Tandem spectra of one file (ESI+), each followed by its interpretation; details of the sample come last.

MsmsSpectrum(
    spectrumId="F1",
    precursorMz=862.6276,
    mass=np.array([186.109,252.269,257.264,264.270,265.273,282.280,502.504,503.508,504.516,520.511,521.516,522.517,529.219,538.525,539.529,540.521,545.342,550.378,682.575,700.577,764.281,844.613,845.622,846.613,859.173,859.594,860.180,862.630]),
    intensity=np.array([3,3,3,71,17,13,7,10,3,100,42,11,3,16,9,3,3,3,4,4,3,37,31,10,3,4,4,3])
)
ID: A weak lead: Hex2Cer 34:1;O2, C46H87NO13, [M+H]+. Observed at 367 s.
Assigned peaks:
- 862.630 C46H88NO13+ precursor
- 846.613 C46H86O13+•
- 538.525 C34H68NO3+
- 520.511 C34H66NO2+
- 502.504 C34H64NO+
- 282.280 C18H36NO+
- 264.270 C18H34N+

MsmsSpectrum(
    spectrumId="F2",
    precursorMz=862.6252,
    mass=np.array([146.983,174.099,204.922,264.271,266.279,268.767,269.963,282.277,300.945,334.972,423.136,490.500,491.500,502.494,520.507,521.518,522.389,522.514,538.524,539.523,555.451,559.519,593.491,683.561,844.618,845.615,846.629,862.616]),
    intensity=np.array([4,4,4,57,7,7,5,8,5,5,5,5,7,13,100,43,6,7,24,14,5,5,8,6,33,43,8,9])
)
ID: Ion formula C46H88NO13+; adduct and structure open. Observed at 368 s.

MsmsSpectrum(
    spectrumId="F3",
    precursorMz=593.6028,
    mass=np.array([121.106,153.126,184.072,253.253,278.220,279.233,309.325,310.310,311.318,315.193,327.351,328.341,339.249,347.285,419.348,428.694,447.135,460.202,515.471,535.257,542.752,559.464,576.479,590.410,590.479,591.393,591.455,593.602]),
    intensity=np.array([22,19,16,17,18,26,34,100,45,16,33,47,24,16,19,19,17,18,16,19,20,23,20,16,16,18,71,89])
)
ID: Tentative composition C38H77N2O2+. This scan alone may not settle the call. Observed at 368 s.

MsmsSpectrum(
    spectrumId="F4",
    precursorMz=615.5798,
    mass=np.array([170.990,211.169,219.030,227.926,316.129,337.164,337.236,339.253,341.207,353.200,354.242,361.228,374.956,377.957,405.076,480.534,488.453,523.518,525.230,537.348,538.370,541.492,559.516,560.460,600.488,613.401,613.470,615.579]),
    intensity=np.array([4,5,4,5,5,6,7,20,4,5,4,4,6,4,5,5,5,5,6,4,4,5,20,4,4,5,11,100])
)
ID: Tentative composition C38H76N2NaO2+. Another ion of the same compound would help confirm this. Observed at 371 s.

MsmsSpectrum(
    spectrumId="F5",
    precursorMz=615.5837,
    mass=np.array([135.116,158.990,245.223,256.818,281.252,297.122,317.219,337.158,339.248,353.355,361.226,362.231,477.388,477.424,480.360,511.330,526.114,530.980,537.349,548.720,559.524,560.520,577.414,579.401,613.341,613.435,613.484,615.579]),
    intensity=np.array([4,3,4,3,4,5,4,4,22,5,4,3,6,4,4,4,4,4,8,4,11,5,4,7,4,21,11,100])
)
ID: Tentative composition C38H76N2NaO2+. Another ion of the same compound would help confirm this. Observed at 372 s.

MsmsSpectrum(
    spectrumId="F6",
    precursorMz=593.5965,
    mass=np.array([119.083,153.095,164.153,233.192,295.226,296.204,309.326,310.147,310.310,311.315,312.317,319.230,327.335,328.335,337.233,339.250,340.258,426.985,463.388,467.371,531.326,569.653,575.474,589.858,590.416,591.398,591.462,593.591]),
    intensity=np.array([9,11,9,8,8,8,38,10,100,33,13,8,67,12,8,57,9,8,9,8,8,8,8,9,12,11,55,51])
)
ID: Ion C38H77N2O2+, likely [M+H]+ of C38H76N2O2; structure open. Observed at 372 s.

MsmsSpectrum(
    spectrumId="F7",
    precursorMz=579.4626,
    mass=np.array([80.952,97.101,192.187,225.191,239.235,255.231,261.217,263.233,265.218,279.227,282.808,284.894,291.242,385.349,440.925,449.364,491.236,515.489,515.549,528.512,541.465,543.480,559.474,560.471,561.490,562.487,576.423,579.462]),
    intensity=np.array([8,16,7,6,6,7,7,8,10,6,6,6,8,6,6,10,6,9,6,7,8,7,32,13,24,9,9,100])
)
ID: Tentative composition C35H63O6+. Observed at 372 s.

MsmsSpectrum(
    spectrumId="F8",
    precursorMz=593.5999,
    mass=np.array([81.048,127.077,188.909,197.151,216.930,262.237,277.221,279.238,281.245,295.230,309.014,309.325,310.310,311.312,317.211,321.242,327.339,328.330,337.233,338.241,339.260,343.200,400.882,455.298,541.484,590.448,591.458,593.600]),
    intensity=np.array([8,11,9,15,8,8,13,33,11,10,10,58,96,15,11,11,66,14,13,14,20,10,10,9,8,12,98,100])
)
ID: Ion C38H77N2O2+, likely [M+H]+ of C38H76N2O2; structure open. Observed at 372 s.

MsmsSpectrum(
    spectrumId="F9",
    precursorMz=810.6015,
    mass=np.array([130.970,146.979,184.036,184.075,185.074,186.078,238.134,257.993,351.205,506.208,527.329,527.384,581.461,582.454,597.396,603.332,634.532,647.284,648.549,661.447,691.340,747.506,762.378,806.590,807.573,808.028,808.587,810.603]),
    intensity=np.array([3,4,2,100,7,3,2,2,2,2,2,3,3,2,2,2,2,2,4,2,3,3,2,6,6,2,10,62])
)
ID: Ion C46H85NO8P+, likely [M+H]+ of C46H84NO8P; structure open. Likely class: Glycerophospholipids. Observed at 375 s.
Assigned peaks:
- 810.603 C46H85NO8P+ precursor
- 184.075 C5H15NO4P+

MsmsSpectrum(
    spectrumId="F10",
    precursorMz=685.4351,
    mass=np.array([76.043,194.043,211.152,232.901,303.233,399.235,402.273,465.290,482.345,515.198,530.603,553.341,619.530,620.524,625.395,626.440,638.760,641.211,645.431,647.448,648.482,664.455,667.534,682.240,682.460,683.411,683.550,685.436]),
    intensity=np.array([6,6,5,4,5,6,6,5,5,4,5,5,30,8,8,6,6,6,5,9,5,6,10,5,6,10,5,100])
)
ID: Ion formula C42H63NaO4P+; adduct and structure open. Another ion of the same compound would help confirm this. Observed at 375 s.

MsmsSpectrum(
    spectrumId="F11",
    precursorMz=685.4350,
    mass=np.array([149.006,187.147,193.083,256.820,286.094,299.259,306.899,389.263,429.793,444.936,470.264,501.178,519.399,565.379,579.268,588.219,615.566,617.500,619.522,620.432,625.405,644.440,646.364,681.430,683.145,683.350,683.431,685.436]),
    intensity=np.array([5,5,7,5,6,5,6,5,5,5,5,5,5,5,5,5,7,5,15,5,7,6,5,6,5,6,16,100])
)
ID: Ion formula C42H63NaO4P+; adduct and structure open. Another ion of the same compound would help confirm this. Observed at 376 s.

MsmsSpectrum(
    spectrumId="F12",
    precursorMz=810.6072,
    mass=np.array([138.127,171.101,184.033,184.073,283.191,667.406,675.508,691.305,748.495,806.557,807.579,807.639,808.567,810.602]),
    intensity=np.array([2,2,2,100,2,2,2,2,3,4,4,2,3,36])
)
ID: Ion C46H85NO8P+, likely [M+H]+ of C46H84NO8P; structure open. Likely class: Glycerophospholipids. This scan alone may not settle the call. Observed at 376 s.
Assigned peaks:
- 810.602 C46H85NO8P+ precursor
- 184.073 C5H15NO4P+

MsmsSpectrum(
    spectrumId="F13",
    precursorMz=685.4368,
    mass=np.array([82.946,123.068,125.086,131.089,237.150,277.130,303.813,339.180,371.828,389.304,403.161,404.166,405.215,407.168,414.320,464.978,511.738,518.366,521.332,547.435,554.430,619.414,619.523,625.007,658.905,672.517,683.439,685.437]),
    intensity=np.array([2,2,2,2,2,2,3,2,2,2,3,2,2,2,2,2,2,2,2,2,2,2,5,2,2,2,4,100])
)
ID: Ion formula C42H63NaO4P+; adduct and structure open. Another ion of the same compound would help confirm this. Observed at 377 s.

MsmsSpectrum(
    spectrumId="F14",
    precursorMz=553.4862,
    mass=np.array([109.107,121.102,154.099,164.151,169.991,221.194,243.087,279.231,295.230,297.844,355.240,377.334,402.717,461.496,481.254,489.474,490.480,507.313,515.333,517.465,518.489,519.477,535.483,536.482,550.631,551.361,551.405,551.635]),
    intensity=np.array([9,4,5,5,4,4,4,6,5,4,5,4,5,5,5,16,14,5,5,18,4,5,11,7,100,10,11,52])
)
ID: Precursor loses 2 H2O to 517.465, CH2O2 + H2O to 489.474. Observed at 377 s.

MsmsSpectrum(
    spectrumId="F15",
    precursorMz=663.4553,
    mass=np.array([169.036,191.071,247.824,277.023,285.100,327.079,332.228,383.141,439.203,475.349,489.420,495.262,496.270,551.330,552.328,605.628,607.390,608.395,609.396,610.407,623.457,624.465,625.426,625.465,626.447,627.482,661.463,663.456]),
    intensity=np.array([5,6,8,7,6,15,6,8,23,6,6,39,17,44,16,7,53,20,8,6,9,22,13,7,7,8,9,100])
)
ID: Ion formula C42H64O4P+; adduct and structure open. Observed at 379 s.

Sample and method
Source: Homo sapiens
Mass spectrometer: maXis
Data set: DrugMetabolism
Repository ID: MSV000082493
